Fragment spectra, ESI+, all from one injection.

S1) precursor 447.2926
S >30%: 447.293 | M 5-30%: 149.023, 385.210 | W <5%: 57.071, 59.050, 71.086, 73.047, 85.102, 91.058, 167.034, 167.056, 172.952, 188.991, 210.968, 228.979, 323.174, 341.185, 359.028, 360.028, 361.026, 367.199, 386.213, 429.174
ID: The ion is C21H44NaO8+. Another ion of the same compound would help confirm this. tR 18.8 min.

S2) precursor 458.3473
S >30%: 71.086 [C5H11+], 85.102 [C6H13+], 89.060, 121.065 [C8H9O+], 129.052, 133.086, 165.091 [C10H13O2+] | M 5-30%: 57.071 [C4H9+], 59.050 [C3H7O+], 83.086 [C6H11+], 87.044 [C4H7O2+], 90.977, 104.107, 146.982, 209.116, 212.027, 238.177, 247.205, 291.232, 313.199, 315.182 [C16H27O6+], 350.796, 355.313, 359.168, 364.781, 387.879, 458.342
ID: [M+NH4]+ of C25H44O6; a weak lead is CCCCCCCCCc1ccc(OCCOCCOCCOCCOCCO)cc1 or something close to it. tR 18.8 min.
Ranked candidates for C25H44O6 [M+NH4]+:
CCCCCCCCCc1ccc(OCCOCCOCCOCCOCCO)cc1 (17%)
CCCCCCC(C)(C)c1ccc(OCCOCCOCCOCCOCCO)cc1 (13%)
other (70%)

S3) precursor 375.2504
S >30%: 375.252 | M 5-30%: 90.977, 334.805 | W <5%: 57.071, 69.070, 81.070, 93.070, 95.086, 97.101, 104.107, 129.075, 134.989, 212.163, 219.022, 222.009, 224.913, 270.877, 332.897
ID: Small ions: 104.107 C5H14NO+, 97.101 C7H13+, 95.086 C7H11+, 93.070 C7H9+, 81.070 C6H9+, 69.070 C5H9+. Possible markers: 104.107 (choline). No confident formula. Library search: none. tR 18.8 min.

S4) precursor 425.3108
S >30%: 59.050 [C3H7O+] | M 5-30%: 57.034 [C3H5O+], 101.060 [C5H9O2+], 117.091 [C6H13O2+], 204.088, 365.192 | W <5%: 89.060 [C4H9O2+], 115.076, 266.248, 284.258
ID: [M+H]+ of C21H44O8, probably PPG (7), CC(O)COC(C)COC(C)COC(C)COC(C)COC(C)COC(C)CO. tR 18.8 min.
Ranked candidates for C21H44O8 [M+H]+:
PPG (7), CC(O)COC(C)COC(C)COC(C)COC(C)COC(C)COC(C)CO (71%)
other (29%)

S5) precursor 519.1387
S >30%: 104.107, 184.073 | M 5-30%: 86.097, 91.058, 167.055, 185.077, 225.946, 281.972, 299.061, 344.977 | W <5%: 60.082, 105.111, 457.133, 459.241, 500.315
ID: Reads as metal adduct ion. tR 18.9 min.

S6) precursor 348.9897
S >30%: 139.015, 272.982, 348.990 [C9H18Cl3NaO4P+ precursor] | M 5-30%: 57.071 [C4H9+], 69.070 [C5H9+], 196.974 [C3H8ClNaO4P+], 215.024, 272.874 | W <5%: 59.050 [C3H7O+], 71.086, 81.070 [C6H9+], 83.086, 89.060, 95.086, 101.060, 210.874, 212.873, 273.986, 274.872, 290.212
ID: [M+Na]+ of C9H18Cl3O4P; probably Tris(1-chloro-2-propyl)phosphate, CC(CCl)OP(=O)(OC(C)CCl)OC(C)CCl or a near isomer. tR 18.9 min.
Ranked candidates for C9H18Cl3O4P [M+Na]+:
Tris(1-chloro-2-propyl)phosphate, CC(CCl)OP(=O)(OC(C)CCl)OC(C)CCl (47%)
Tris(3-chloropropyl) phosphate, O=P(OCCCCl)(OCCCCl)OCCCCl (9%)
Tris(2-chloropropyl) phosphate, CC(Cl)COP(=O)(OCC(C)Cl)OCC(C)Cl (6%)
bis(1-chloropropan-2-yl) 2-chloropropyl phosphate, CC(Cl)COP(=O)(OC(C)CCl)OC(C)CCl (5%)
other (33%)

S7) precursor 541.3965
S >30%: 59.050 [C3H7O+], 327.132 | M 5-30%: 57.034 [C3H5O+], 89.061 [C4H9O2+], 101.060 [C5H9O2+], 104.108, 117.092 [C6H13O2+], 259.207 [C18H27O+], 326.135, 480.138, 481.134, 482.237 | W <5%: 115.076, 241.196, 325.133
ID: Tentatively PPG (9), CC(O)COC(C)COC(C)COC(C)COC(C)COC(C)COC(C)COC(C)COC(C)CO (C27H56O10, [M+H]+). Likely class: Organooxygen compounds. tR 18.9 min.
Ranked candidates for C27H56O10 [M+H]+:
PPG (9), CC(O)COC(C)COC(C)COC(C)COC(C)COC(C)COC(C)COC(C)COC(C)CO (70%)
other (30%)

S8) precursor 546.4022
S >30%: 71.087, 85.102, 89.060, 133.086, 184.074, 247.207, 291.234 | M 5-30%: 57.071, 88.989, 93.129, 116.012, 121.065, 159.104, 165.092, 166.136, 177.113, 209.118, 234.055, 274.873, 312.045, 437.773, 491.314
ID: Small ions: 165.092 C10H13O2+, 133.086 C6H13O3+, 121.065 C8H9O+. Possible markers: 133.086 (polyethylene glycol unit). No confident formula. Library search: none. tR 18.9 min.

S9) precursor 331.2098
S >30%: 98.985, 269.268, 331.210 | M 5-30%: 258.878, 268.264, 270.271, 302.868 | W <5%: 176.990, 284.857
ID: Best ion formula, uncertain: C15H32NaO6+. Another ion of the same compound would help confirm this. Much of the strong signal is not assigned to this ion. tR 18.9 min.

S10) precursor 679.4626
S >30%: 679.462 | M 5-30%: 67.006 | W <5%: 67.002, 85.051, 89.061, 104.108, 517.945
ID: Best ion formula, uncertain: C33H68NaO12+. Another ion of the same compound would help confirm this. tR 18.9 min.

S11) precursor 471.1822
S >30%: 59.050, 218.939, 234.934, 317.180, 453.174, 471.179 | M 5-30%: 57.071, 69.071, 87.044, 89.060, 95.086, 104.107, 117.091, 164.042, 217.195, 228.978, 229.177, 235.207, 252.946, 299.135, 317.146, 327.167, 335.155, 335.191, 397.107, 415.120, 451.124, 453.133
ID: Mass differences fit H2O to 453.174. Small ions: 117.091 C6H13O2+, 104.107 C5H14NO+, 95.086 C7H11+, 89.060 C4H9O2+, 87.044 C4H7O2+, 69.071 C5H9+, 57.071 C4H9+. No confident formula. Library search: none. tR 19.0 min.

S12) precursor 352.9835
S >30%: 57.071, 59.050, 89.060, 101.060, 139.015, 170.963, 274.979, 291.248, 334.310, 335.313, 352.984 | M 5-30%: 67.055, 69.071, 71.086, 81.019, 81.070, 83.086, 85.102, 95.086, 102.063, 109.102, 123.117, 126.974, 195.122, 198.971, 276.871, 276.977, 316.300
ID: Small ions: 123.117 C9H15+, 109.102 C8H13+, 101.060 C5H9O2+, 95.086 C7H11+, 89.060 C4H9O2+, 83.086 C6H11+, 81.070 C6H9+, 67.055 C5H7+. Possible markers: 89.060 (polyethylene glycol unit). No confident formula. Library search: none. tR 19.1 min.

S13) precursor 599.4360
S >30%: 59.050 [C3H7O+] | M 5-30%: 57.034 [C3H5O+], 89.060 [C4H9O2+], 101.060 [C5H9O2+], 117.091 [C6H13O2+] | W <5%: 71.086, 104.107, 115.076 [C6H11O2+], 475.139
ID: [M+H]+ of C30H62O11; a weak lead is CC(O)COC(C)COC(C)COC(C)COC(C)COCC(C)OCC(C)OCC(C)OCC(C)OCC(C)O or something close to it. Likely class: Organooxygen compounds. tR 19.1 min.
Ranked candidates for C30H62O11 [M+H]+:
PPG (10), CC(O)COC(C)COC(C)COC(C)COC(C)COC(C)COC(C)COC(C)COC(C)COC(C)CO (30%)
CC(O)COC(C)COC(C)COC(C)COC(C)COCC(C)OCC(C)OCC(C)OCC(C)OCC(C)O (13%)
other (57%)

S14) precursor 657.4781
S >30%: 59.050 [C3H7O+] | M 5-30%: 57.034 [C3H5O+], 57.071 [C4H9+], 89.060 [C4H9O2+], 101.060 [C5H9O2+], 104.107, 117.091 [C6H13O2+], 268.263 | W <5%: 53.038, 71.086 [C5H11+], 74.004, 97.033, 519.082, 541.028, 555.132, 609.025
ID: Tentatively PPG (11), CC(O)COC(C)COC(C)COC(C)COC(C)COC(C)COC(C)COC(C)COC(C)COC(C)COC(C)CO (C33H68O12, [M+H]+). Likely class: Organooxygen compounds. tR 19.1 min.
Ranked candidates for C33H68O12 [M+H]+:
PPG (11), CC(O)COC(C)COC(C)COC(C)COC(C)COC(C)COC(C)COC(C)COC(C)COC(C)COC(C)CO (67%)
other (33%)

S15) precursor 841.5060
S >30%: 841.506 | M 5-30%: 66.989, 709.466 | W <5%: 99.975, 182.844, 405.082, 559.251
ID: Best ion formula, uncertain: C46H74NaO12+. tR 19.1 min.

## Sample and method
Organism or sample type: Bathymodiolus brooksi
Instrument: Q Exactive
Preparation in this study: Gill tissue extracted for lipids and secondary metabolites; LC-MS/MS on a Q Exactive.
Material: gill tissue
Dataset: Bathymodiolus comp
Repository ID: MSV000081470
